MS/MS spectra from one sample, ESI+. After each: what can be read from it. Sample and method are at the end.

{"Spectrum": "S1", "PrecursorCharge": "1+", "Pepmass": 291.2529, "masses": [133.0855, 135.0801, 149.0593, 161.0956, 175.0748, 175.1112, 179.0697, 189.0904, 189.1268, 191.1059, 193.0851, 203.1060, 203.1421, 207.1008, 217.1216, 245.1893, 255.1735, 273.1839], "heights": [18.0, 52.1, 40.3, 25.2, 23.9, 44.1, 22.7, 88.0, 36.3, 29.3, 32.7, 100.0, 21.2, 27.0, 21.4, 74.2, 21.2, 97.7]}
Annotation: No confident match or formula. It comes off at 986 s.

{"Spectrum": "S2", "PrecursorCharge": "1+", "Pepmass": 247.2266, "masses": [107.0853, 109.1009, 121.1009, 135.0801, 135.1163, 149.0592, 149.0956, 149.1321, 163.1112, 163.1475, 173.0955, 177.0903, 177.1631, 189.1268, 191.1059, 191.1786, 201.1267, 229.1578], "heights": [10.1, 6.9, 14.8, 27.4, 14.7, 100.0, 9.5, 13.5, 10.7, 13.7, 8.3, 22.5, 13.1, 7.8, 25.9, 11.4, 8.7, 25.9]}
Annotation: Not annotated. It comes off at 1025 s.

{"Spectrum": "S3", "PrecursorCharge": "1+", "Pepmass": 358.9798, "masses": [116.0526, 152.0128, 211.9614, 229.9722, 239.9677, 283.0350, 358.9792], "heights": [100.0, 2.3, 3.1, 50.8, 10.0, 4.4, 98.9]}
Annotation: Probably not a sample metabolite as such: aluminium adduct ion, AlC15H8O7S+. It comes off at 1047 s.

{"Spectrum": "S4", "PrecursorCharge": "1+", "Pepmass": 754.4843, "masses": [102.0910, 123.1165, 162.0755, 166.1584, 184.1688, 202.1064, 227.1382, 245.1487, 285.1798, 302.1951, 324.2158, 371.2164, 385.2681, 397.2313, 453.2942, 614.3620, 654.3925, 754.4825], "heights": [4.7, 34.6, 4.1, 16.8, 100.0, 30.2, 5.2, 10.8, 25.3, 15.2, 25.4, 89.1, 35.1, 6.9, 20.3, 4.5, 13.7, 21.3], "assignment": ["C5H12NO+", "C9H15+", "C6H12NO4+", "C11H20N+", "C11H22NO+", "C9H16NO4+", "C11H19N2O3+", "C11H21N2O4+", "C14H25N2O4+", "C15H28NO5+", "C18H30NO4+", "C18H31N2O6+", "C20H37N2O5+", "C20H33N2O6+", "C24H41N2O6+", "C30H52N3O10+", "C33H56N3O10+", "precursor"]}
Annotation: Tentative composition C39H68N3O11+. It comes off at 1055 s.

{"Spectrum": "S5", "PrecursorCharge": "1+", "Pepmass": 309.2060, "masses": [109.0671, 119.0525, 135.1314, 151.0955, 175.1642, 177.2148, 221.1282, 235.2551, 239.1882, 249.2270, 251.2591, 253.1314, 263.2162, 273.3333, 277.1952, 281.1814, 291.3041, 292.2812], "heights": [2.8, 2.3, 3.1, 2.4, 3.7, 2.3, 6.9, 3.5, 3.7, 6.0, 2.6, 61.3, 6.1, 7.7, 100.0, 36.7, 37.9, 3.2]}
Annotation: Ion formula C18H29O4+; adduct and structure open. A better scan would help confirm this. Much of the strong signal is not assigned to this ion. It comes off at 1072 s.

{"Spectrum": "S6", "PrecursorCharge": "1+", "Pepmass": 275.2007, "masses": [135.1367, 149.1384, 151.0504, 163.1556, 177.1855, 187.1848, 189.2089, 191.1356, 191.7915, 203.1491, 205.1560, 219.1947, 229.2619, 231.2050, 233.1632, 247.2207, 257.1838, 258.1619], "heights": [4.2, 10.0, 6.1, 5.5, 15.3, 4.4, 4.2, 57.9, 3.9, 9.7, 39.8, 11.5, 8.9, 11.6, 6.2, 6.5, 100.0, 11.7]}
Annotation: Unknown. It comes off at 1097 s.

{"Spectrum": "S7", "PrecursorCharge": "1+", "Pepmass": 458.3107, "masses": [103.0388, 121.0645, 133.0856, 147.0647, 147.0801, 165.0905, 209.1165, 233.1892, 235.1168, 247.2050, 277.2157, 291.2312, 315.1794, 329.1586], "heights": [100.0, 25.9, 12.7, 4.2, 5.1, 37.9, 9.5, 8.6, 3.6, 3.5, 15.1, 4.5, 10.1, 9.8], "assignment": ["C4H7O3+", "C8H9O+", "", "C6H11O4+", "C10H11O+", "C10H13O2+", "C12H17O3+", "C16H25O+", "", "", "C18H29O2+", "C19H31O2+", "C16H27O6+", "C16H25O7+"]}
Annotation: C24H44NO7+; most likely C24H40O7 as [M+NH4]+. No structure assigned. Class: Benzene and substituted derivatives. It comes off at 1102 s.
Chance of each structure for C24H40O7 [M+NH4]+: 0.20 CCCCCC(C)(C)c1ccc(OCCOCCOCCOCCOCC(=O)O)cc1; 0.16 CC(C)(C)CC(C)(C)c1ccc(OCCOCCOCCOCCOCC(=O)O)cc1 (in silico); 0.64 other

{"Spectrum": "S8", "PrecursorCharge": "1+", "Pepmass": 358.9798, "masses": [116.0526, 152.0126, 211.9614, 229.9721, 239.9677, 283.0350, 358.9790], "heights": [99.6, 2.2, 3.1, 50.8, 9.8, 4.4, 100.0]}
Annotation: Probably not a sample metabolite as such: aluminium adduct ion, AlC15H8O7S+. It comes off at 1110 s.

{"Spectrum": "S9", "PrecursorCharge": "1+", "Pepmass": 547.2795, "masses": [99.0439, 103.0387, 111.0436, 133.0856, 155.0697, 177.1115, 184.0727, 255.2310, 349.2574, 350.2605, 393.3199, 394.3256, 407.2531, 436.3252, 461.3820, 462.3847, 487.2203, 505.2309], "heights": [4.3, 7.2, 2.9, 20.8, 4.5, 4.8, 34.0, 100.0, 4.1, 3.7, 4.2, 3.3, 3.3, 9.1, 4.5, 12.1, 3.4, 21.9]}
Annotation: Mass differences fit C3H6 to 505.2309. By mass alone: 103.0387 C4H7O3+. It comes off at 1119 s.

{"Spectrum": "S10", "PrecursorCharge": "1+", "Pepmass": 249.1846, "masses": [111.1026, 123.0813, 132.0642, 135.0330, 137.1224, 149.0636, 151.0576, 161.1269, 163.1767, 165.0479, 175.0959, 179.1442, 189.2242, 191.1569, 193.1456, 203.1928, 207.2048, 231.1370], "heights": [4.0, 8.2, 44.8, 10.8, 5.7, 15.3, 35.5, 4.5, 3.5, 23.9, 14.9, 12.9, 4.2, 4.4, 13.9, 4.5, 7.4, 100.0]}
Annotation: Ion formula C16H25O2+; adduct and structure open. A better scan would help confirm this. Much of the strong signal is not assigned to this ion. It comes off at 1132 s.

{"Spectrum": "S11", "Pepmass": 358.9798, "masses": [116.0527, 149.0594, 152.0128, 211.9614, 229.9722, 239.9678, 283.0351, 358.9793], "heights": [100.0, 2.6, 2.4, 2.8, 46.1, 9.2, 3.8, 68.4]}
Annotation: Probably not a sample metabolite as such: aluminium adduct ion, AlC15H8O7S+. It comes off at 1188 s.

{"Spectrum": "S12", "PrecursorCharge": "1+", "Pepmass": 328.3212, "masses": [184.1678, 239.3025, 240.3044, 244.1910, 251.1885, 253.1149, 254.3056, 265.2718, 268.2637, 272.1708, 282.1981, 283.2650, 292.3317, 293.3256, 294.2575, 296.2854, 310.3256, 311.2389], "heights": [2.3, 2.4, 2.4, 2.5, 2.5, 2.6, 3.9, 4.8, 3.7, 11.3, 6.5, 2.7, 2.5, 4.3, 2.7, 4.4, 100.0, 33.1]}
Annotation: Tentative composition C20H42NO2+. It comes off at 1218 s.

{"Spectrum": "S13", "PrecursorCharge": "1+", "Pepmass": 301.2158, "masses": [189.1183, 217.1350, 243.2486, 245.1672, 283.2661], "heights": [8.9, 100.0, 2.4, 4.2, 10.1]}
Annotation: Ion formula C20H29O2+; adduct and structure open. A better scan would help confirm this. Much of the strong signal is not assigned to this ion. It comes off at 1226 s.

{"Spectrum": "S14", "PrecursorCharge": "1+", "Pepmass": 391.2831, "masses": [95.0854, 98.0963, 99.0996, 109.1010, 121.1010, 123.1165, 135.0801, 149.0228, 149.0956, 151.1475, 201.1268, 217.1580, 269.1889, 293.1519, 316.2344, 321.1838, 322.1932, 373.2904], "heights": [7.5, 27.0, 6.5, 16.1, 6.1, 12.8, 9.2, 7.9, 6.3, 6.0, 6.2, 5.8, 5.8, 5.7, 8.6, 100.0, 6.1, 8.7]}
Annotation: Tentative composition C24H39O4+. A better scan would help confirm this. Much of the strong signal is not assigned to this ion. It comes off at 1227 s.

{"Spectrum": "S15", "PrecursorCharge": "1+", "Pepmass": 991.6714, "masses": [478.4269, 496.4445, 497.3855, 510.4498, 599.5220], "heights": [16.6, 100.0, 2.7, 6.3, 39.8], "assignment": ["", "", "", "C31H60NO4+", ""]}
Annotation: Ion formula C48H101N2O14P2+; adduct and structure open. A better scan would help confirm this. It comes off at 1249 s.

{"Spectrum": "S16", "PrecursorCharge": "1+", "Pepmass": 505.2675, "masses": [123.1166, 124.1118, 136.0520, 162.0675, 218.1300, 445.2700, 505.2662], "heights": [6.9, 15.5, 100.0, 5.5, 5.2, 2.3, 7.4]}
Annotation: By mass alone: 124.1118 C8H14N+, 123.1166 C9H15+. It comes off at 1285 s.

{"Spectrum": "S17", "PrecursorCharge": "1+", "Pepmass": 653.2993, "masses": [175.0149, 181.0255, 227.0461, 229.0617, 231.0772, 239.0463, 257.0568, 281.0931, 283.1085, 285.1243, 311.1037, 313.1192, 337.1558, 367.1661, 369.1818, 541.1733, 597.2357, 653.2982], "heights": [5.9, 53.7, 10.5, 12.6, 4.0, 4.2, 5.8, 4.4, 19.9, 5.8, 6.7, 59.1, 6.9, 44.4, 100.0, 24.5, 83.5, 31.9], "assignment": ["C6H8O4P+", "C5H10O5P+", "C10H12O4P+", "C10H14O4P+", "C10H16O4P+", "C11H12O4P+", "C11H14O5P+", "C14H18O4P+", "C14H20O4P+", "C14H22O4P+", "", "", "", "", "C19H30O5P+", "C25H35O9P2+", "C29H43O9P2+", "precursor"]}
Annotation: Tentative composition C33H51O9P2+. It comes off at 1303 s.

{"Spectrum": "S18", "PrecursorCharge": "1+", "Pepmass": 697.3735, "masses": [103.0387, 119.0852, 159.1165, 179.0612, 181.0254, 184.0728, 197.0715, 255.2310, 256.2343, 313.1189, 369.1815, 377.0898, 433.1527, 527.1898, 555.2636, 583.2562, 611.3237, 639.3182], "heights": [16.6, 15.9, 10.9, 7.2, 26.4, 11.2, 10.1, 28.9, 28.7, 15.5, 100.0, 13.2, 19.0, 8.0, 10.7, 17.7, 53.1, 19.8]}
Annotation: By mass alone: 159.1165 C12H15+, 119.0852 C9H11+, 103.0387 C4H7O3+. It comes off at 1327 s.

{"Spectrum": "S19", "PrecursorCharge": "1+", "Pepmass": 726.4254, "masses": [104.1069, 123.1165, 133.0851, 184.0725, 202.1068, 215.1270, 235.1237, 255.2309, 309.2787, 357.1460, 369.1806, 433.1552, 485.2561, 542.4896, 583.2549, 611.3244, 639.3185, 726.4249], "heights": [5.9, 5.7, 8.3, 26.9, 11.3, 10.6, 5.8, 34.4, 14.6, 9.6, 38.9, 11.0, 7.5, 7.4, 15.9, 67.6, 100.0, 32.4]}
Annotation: By mass alone: 123.1165 C9H15+, 104.1069 C5H14NO+. Formula candidates: C38H66NO8P2+ (97% of fragment height). It comes off at 1337 s.

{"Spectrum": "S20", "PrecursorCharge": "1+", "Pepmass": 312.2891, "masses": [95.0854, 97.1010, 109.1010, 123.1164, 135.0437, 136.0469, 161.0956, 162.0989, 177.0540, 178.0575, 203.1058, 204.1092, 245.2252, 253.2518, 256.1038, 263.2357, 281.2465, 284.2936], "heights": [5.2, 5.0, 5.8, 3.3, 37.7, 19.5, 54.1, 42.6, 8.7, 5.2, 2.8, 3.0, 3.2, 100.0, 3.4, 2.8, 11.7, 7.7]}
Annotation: Ion formula C19H38NO2+; adduct and structure open. It comes off at 1353 s.

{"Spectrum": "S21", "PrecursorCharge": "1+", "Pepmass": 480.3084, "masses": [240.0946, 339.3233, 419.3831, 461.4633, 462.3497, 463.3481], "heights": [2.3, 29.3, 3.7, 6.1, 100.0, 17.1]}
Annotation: Ion formula C23H47NO7P+; adduct and structure open. A better scan would help confirm this. Much of the strong signal is not assigned to this ion. It comes off at 1357 s.

{"Spectrum": "S22", "Pepmass": 716.5507, "masses": [97.1010, 111.1166, 117.0908, 125.1323, 131.0699, 133.0856, 135.1012, 161.1172, 175.0958, 177.1115, 184.0727, 197.2257, 221.1375, 241.2514, 285.2782, 329.3038, 699.5232, 716.5428], "heights": [5.1, 3.9, 12.7, 2.4, 5.6, 100.0, 2.3, 2.3, 3.5, 34.7, 5.2, 3.0, 6.1, 2.9, 6.0, 2.8, 2.4, 2.1], "assignment": ["C7H13+", "", "C6H13O2+", "", "C6H11O3+", "C6H13O3+", "", "", "", "C8H17O4+", "", "", "C10H21O5+", "", "C18H37O2+", "", "", "precursor"]}
Annotation: Tentatively CCCCCCCCCCCCCCOCCOCCOCCOCCOCCOCCOCCOCCOCCOCCOCCO or a related isomer (C36H74O12, [M+NH4]+). It comes off at 1391 s.
Chance of each structure for C36H74O12 [M+NH4]+: 0.32 CCCCCCCCCCCCCCOCCOCCOCCOCCOCCOCCOCCOCCOCCOCCOCCO; 0.68 other

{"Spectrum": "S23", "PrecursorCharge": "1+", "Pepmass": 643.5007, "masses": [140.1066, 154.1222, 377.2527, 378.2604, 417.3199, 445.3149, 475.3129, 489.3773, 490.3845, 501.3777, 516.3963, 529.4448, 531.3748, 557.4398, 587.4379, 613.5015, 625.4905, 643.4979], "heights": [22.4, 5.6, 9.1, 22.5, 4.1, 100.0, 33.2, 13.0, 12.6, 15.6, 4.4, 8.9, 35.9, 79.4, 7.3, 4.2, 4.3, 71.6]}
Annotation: Formula candidates: C39H67N2O5+ (97% of fragment height). It comes off at 1448 s.

{"Spectrum": "S24", "Pepmass": 255.2315, "masses": [139.1341, 143.1052, 157.1302, 171.1387, 185.1627, 195.1598, 199.1869, 219.2030, 237.2220, 237.9583], "heights": [2.1, 2.7, 4.3, 7.7, 6.0, 12.0, 4.9, 20.9, 100.0, 5.1], "assignment": ["", "", "", "C10H19O2+", "", "", "", "", "C16H29O+", ""]}
Annotation: C16H31O2+; most likely C16H30O2 as [M+H]+. No structure assigned. It comes off at 1461 s.

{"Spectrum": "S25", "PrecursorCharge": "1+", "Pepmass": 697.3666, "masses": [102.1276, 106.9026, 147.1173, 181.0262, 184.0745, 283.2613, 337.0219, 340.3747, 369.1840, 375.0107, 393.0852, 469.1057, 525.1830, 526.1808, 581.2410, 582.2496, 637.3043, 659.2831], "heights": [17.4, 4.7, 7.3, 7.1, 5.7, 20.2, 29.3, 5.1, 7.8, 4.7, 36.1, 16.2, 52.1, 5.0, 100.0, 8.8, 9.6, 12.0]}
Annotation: By mass alone: 147.1173 C11H15+, 102.1276 C6H16N+. It comes off at 1484 s.

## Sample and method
Species: Homo sapiens
Acquired on: LTQ Orbitrap Velos
Study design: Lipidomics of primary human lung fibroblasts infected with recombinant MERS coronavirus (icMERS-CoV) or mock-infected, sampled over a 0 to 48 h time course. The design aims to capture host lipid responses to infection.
Time: 36 h
Material: primary lung fibroblasts
Treatment: icMERS-CoV infection
Method: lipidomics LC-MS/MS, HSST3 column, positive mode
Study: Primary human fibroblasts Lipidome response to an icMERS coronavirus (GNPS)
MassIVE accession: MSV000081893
